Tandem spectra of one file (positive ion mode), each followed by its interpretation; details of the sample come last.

spec = Spectrum(id="S1", precursor_mz=494.2599, charge_state="1+", MZ=[56.0500,70.0655,72.0811,74.0603,84.0446,84.0810,86.0966,87.0554,101.0710,110.0712,116.0707,120.0809,132.1020,136.0758,141.1023,166.0864,173.1284,176.1072,177.1019,183.1131,185.1649,187.1078,200.1393,201.1234,212.0919,221.1287,222.1322,228.1346,229.1184,246.1449,247.1482,249.1235,249.1598,262.1181,363.1663,364.1497], y=[572,2763,2107,2044,902,602,6362,3964,1571,547,661,5991,1261,2932,810,1932,1274,815,796,590,560,1970,1339,1103,2761,9999,1146,1080,3774,5126,596,2683,829,503,517,1490], annotation=["C3H6N+","C4H8N+","C4H10N+","C3H8NO+","C4H6NO+","C5H10N+","C5H12N+","C3H7N2O+","C4H9N2O+","C5H8N3+","C5H10NO2+","","C6H14NO2+","C8H10NO+","C7H13N2O+","C9H12NO2+","C8H17N2O2+","C11H14NO+","C10H13N2O+","C9H15N2O2+","C10H21N2O+","C8H15N2O3+","C9H18N3O2+","C9H17N2O3+","","C12H17N2O2+","","C10H18N3O3+","C10H17N2O4+","C10H20N3O4+","","C13H17N2O3+","C14H21N2O2+","C13H16N3O3+","C17H23N4O5+","C17H22N3O6+"])
Result: C23H36N5O7+; most likely C23H35N5O7 as [M+H]+. No structure assigned. A better scan would help confirm this. Confidence 0.85. RT = 2.6 min

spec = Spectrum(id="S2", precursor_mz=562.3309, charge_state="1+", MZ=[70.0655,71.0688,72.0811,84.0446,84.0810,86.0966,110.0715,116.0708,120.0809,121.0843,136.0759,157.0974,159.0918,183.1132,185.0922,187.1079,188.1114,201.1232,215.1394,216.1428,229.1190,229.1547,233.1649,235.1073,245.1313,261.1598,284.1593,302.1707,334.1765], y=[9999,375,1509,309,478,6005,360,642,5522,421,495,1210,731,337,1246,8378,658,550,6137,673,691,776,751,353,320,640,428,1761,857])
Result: By mass alone: 159.0918 C10H11N2+, 116.0708 C5H10NO2+, 86.0966 C5H12N+, 72.0811 C4H10N+, 70.0655 C4H8N+. Possible markers: 86.0966 (leucine or isoleucine immonium), 70.0655 (proline immonium). RT = 2.6 min

spec = Spectrum(id="S3", precursor_mz=884.4742, charge_state="1+", MZ=[70.0655,72.0811,84.0445,84.0810,86.0966,102.0549,116.0707,118.0864,120.0808,136.0757,157.1334,183.1128,186.0872,199.1077,200.1392,211.1080,211.1443,215.1389,227.1030,228.1082,228.1344,229.1182,229.1378,229.1557,241.0823,247.1293,254.1493,259.0925,281.1600,299.1711,300.1735,356.1453,384.2602,412.2565,473.2245,474.2296], y=[9999,1542,687,520,7031,561,404,1394,524,580,402,1520,642,4711,410,1643,403,476,5239,533,9887,1770,644,489,452,469,620,560,419,7402,903,1949,444,386,4919,958], annotation=["C4H8N+","C4H10N+","C4H6NO+","C5H10N+","C5H12N+","C4H8NO2+","C5H10NO2+","C5H12NO2+","","C8H10NO+","C8H17N2O+","C9H15N2O2+","C7H12N3O3+","C9H15N2O3+","C9H18N3O2+","C10H15N2O3+","C11H19N2O2+","C10H19N2O3+","","","C10H18N3O3+","C10H17N2O4+","","C11H21N2O3+","","","","","","","","","","","",""])
Result: C39H66N9O14+; most likely C39H65N9O14 as [M+H]+. No structure assigned. Confidence 0.74. RT = 2.6 min

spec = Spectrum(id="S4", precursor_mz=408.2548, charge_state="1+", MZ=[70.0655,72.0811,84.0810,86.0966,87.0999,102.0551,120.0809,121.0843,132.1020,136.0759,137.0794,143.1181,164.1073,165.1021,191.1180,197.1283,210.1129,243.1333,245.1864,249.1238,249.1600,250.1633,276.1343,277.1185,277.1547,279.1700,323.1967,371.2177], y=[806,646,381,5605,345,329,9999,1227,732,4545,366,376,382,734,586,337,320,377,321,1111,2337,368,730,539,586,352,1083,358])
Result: By mass alone: 86.0966 C5H12N+, 72.0811 C4H10N+, 70.0655 C4H8N+. Possible markers: 86.0966 (leucine or isoleucine immonium). RT = 2.6 min

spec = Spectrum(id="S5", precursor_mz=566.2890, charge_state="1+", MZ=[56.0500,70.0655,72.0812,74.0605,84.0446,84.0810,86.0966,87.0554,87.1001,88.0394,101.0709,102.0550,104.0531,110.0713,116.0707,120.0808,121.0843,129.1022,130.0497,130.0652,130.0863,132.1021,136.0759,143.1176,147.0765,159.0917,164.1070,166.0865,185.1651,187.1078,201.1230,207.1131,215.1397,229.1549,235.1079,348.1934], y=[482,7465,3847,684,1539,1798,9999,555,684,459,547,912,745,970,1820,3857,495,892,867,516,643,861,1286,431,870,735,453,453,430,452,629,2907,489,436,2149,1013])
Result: By mass alone: 159.0917 C10H11N2+, 147.0765 C5H11N2O3+, 130.0652 C9H8N+, 130.0497 C5H8NO3+, 116.0707 C5H10NO2+, 102.0550 C4H8NO2+, 101.0709 C4H9N2O+, 87.0554 C3H7N2O+, 86.0966 C5H12N+, 84.0810 C5H10N+, 84.0446 C4H6NO+, 74.0605 C3H8NO+, 72.0812 C4H10N+, 70.0655 C4H8N+. Possible markers: 86.0966 (leucine or isoleucine immonium), 84.0810 (lysine or pipecolate immonium), 84.0446 (glutamate or glutamine fragment). RT = 2.6 min

spec = Spectrum(id="S6", precursor_mz=405.2137, charge_state="1+", MZ=[60.0449,70.0655,72.0811,84.0810,85.0398,86.0966,87.0554,115.0503,116.0708,120.0809,129.0659,130.0650,132.0808,132.1016,133.0843,144.0807,158.0839,159.0919,160.0953,169.0760,170.0602,173.1288,183.0919,185.0710,187.0867,188.0706,188.0899,201.1023,205.0978,229.0972,246.1237,247.1271,274.1184,275.1216,301.1538,318.1820], y=[1142,1189,707,508,865,2680,507,6845,478,598,354,851,6904,529,651,370,628,2529,326,433,635,806,745,322,8817,821,1017,358,384,684,9999,1377,6991,1187,692,318], annotation=["C2H6NO+","C4H8N+","C4H10N+","C5H10N+","C3H5N2O+","C5H12N+","C3H7N2O+","C4H7N2O2+","C5H10NO2+","","","C9H8N+","C9H10N+","C6H14NO2+","","","","C10H11N2+","","C11H9N2+","C11H8NO+","C8H17N2O2+","C12H11N2+","","C11H11N2O+","C11H10NO2+","","","","C13H13N2O2+","C13H16N3O2+","","C14H16N3O3+","","C17H21N2O3+",""])
Result: C20H29N4O5+; most likely C20H28N4O5 as [M+H]+. No structure assigned. Confidence 0.99. RT = 2.6 min.
Ranked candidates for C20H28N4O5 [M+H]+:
  CCC(C)C(NC(=O)C(Cc1c[nH]c2ccccc12)NC(=O)C(N)CO)C(=O)O (0.22)
  CC(C)CC(NC(=O)C(Cc1c[nH]c2ccccc12)NC(=O)C(N)CO)C(=O)O (0.09)
  something else (0.69)

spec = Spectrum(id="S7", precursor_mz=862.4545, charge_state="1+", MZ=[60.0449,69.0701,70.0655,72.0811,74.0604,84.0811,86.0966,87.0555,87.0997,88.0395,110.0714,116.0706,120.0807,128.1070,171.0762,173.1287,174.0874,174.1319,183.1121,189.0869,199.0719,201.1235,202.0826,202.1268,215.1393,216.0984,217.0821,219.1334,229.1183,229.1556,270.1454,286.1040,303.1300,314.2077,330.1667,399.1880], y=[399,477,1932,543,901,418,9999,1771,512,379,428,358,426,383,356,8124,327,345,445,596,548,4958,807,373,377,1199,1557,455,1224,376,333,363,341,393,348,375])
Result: By mass alone: 87.0555 C3H7N2O+, 86.0966 C5H12N+, 74.0604 C3H8NO+, 72.0811 C4H10N+, 70.0655 C4H8N+. Possible markers: 86.0966 (leucine or isoleucine immonium), 70.0655 (proline immonium). RT = 2.6 min

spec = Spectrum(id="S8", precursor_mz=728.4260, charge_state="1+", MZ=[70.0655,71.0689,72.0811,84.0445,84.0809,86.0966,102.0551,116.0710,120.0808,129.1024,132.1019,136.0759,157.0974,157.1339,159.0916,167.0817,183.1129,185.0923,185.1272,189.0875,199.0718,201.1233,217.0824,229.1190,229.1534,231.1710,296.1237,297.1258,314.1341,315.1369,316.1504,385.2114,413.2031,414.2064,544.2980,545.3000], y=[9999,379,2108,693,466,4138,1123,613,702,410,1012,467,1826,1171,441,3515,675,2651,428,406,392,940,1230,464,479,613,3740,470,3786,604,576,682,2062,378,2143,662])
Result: By mass alone: 116.0710 C5H10NO2+, 102.0551 C4H8NO2+, 86.0966 C5H12N+, 84.0445 C4H6NO+, 72.0811 C4H10N+, 70.0655 C4H8N+. Possible markers: 86.0966 (leucine or isoleucine immonium), 70.0655 (proline immonium). RT = 2.6 min

spec = Spectrum(id="S9", precursor_mz=841.4836, charge_state="1+", MZ=[70.0655,72.0811,86.0966,98.0601,126.0550,129.1023,155.0817,167.1181,185.1651,195.1130,213.1602,226.1553,252.1344,253.1381,254.1501,279.1338,280.1372,323.2078,324.2112,351.2032,352.2065,450.2704,563.3557,629.3295,630.3338], y=[9999,1384,1579,725,898,409,3759,446,1116,1073,885,2496,3449,359,1614,3791,565,6161,875,4992,739,452,892,1720,528], annotation=["C4H8N+","C4H10N+","C5H12N+","C5H8NO+","C6H8NO2+","C6H13N2O+","C7H11N2O2+","C9H15N2O+","C10H21N2O+","C10H15N2O2+","C11H21N2O2+","C11H20N3O2+","C12H18N3O3+","","C12H20N3O3+","","","","","","","","","",""])
Result: C42H65N8O10+; most likely C42H64N8O10 as [M+H]+. No structure assigned. Confidence 0.80. RT = 2.6 min

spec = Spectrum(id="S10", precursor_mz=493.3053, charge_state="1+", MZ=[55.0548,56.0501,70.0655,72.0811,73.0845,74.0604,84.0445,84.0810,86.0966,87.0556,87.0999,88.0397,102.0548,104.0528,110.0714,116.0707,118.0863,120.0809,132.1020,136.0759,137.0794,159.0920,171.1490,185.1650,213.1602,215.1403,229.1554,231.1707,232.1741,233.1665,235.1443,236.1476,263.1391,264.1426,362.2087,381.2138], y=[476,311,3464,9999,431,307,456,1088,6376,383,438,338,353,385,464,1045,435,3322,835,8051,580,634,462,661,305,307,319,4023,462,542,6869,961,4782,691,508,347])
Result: By mass alone: 159.0920 C10H11N2+, 116.0707 C5H10NO2+, 86.0966 C5H12N+, 84.0810 C5H10N+, 72.0811 C4H10N+, 70.0655 C4H8N+. Possible markers: 86.0966 (leucine or isoleucine immonium), 70.0655 (proline immonium). RT = 2.6 min

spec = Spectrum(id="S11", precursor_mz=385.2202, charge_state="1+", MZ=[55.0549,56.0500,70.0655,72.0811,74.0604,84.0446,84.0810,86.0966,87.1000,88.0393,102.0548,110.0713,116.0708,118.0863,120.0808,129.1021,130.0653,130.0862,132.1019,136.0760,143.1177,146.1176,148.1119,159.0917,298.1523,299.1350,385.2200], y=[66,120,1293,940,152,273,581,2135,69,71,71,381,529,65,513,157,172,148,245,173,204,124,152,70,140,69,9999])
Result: By mass alone: 148.1119 C10H14N+, 130.0653 C9H8N+, 116.0708 C5H10NO2+, 86.0966 C5H12N+, 84.0810 C5H10N+, 84.0446 C4H6NO+, 74.0604 C3H8NO+, 72.0811 C4H10N+, 70.0655 C4H8N+, 56.0500 C3H6N+. Possible markers: 86.0966 (leucine or isoleucine immonium), 84.0810 (lysine or pipecolate immonium), 70.0655 (proline immonium). RT = 2.6 min

spec = Spectrum(id="S12", precursor_mz=627.4095, charge_state="1+", MZ=[70.0655,72.0811,84.0446,84.0810,86.0966,87.0999,110.0713,116.0707,120.0810,129.1026,136.0759,155.0815,157.1339,171.1136,173.0924,181.0974,183.1495,185.1285,187.1433,199.1806,200.1845,215.1400,227.1758,228.1794,229.1549,230.1588,268.1662,286.1766,298.2121,299.2148,330.2025,354.2385,381.2513,383.2294,399.2612], y=[7426,1701,454,563,9999,376,534,714,1111,307,924,418,351,390,1004,373,327,490,399,4914,422,449,3396,461,9037,1074,643,463,1410,300,631,409,418,304,1415], annotation=["C4H8N+","C4H10N+","C4H6NO+","C5H10N+","C5H12N+","","C5H8N3+","C5H10NO2+","","","C8H10NO+","C7H11N2O2+","","","C7H13N2O3+","","","C9H17N2O2+","","C11H23N2O+","","C10H19N2O3+","C12H23N2O2+","","C11H21N2O3+","","C13H22N3O3+","C13H24N3O4+","C15H28N3O3+","","C15H28N3O5+","C18H32N3O4+","","","C19H35N4O5+"])
Result: Tentative composition C30H55N6O8+. Confidence 0.56. RT = 2.6 min

spec = Spectrum(id="S13", precursor_mz=643.4048, charge_state="1+", MZ=[70.0655,72.0811,74.0603,84.0446,84.0811,86.0966,87.0557,101.0713,110.0713,116.0707,120.0809,129.1022,130.0497,136.0761,143.1185,159.0917,169.1339,171.1127,173.1287,183.1135,183.1491,187.1443,188.1473,197.1286,199.1075,200.1402,201.1236,215.1395,216.1436,228.1341,229.1550,230.1586,285.1556,314.2069,330.2025,415.2554], y=[8759,4045,891,864,1149,6967,605,892,998,986,1411,762,565,1091,603,515,423,807,825,563,424,6122,442,477,587,663,1938,4450,617,976,9999,1148,698,1149,1714,962], annotation=["C4H8N+","C4H10N+","C3H8NO+","C4H6NO+","C5H10N+","C5H12N+","C3H7N2O+","C4H9N2O+","C5H8N3+","C5H10NO2+","","C6H13N2O+","C5H8NO3+","C8H10NO+","C7H15N2O+","C10H11N2+","C9H17N2O+","C8H15N2O2+","C8H17N2O2+","C9H15N2O2+","C10H19N2O+","C9H19N2O2+","","C10H17N2O2+","C9H15N2O3+","C9H18N3O2+","C9H17N2O3+","C10H19N2O3+","","C10H18N3O3+","C11H21N2O3+","","","C15H28N3O4+","C15H28N3O5+","C19H35N4O6+"])
Result: C30H55N6O9+; most likely C30H54N6O9 as [M+H]+. No structure assigned. Confidence 0.80. RT = 2.6 min

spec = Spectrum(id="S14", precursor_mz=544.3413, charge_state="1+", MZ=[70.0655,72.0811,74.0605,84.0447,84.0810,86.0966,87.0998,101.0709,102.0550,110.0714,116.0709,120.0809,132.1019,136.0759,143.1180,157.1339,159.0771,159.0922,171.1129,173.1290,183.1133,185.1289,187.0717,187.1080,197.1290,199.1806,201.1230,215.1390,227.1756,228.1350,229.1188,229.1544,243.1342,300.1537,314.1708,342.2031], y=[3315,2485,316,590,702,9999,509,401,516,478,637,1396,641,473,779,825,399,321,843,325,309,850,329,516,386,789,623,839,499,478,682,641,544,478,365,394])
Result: By mass alone: 116.0709 C5H10NO2+, 102.0550 C4H8NO2+, 86.0966 C5H12N+, 84.0810 C5H10N+, 84.0447 C4H6NO+, 72.0811 C4H10N+, 70.0655 C4H8N+. Possible markers: 86.0966 (leucine or isoleucine immonium), 70.0655 (proline immonium). RT = 2.6 min

spec = Spectrum(id="S15", precursor_mz=716.3818, charge_state="1+", MZ=[70.0655,72.0811,84.0445,84.0810,86.0966,87.1000,88.0395,102.0552,110.0713,116.0706,120.0808,129.1024,132.1022,136.0757,143.1179,157.1340,159.0919,169.0613,183.1127,185.1290,199.1805,201.1234,215.1383,217.0816,227.1756,229.1188,229.1553,243.1340,245.0773,284.0876,286.1393,302.0977,369.1772,387.1890,415.1837,528.2675], y=[2397,1795,695,665,9999,411,1324,560,401,418,654,548,475,484,341,413,408,374,401,522,1810,671,478,370,1219,675,494,389,645,1553,368,1368,360,538,691,338], annotation=["C4H8N+","C4H10N+","C4H6NO+","C5H10N+","C5H12N+","","C3H6NO2+","C4H8NO2+","C5H8N3+","C5H10NO2+","","C6H13N2O+","C6H14NO2+","C8H10NO+","","C8H17N2O+","C10H11N2+","","C9H15N2O2+","C9H17N2O2+","C11H23N2O+","C9H17N2O3+","C10H19N2O3+","","C12H23N2O2+","","C11H21N2O3+","","","","","","","","",""])
Result: C31H54N7O12+; most likely C31H53N7O12 as [M+H]+. No structure assigned. A better scan would help confirm this. Confidence 0.77. RT = 2.6 min

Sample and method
Source: Mus musculus
Instrument: QExactive
Strain: DBA/2J
Material: feces
Time: 2 weeks
Project: Mouse Paroxetine administration
Tags: fecal metabolome, paroxetine, mouse
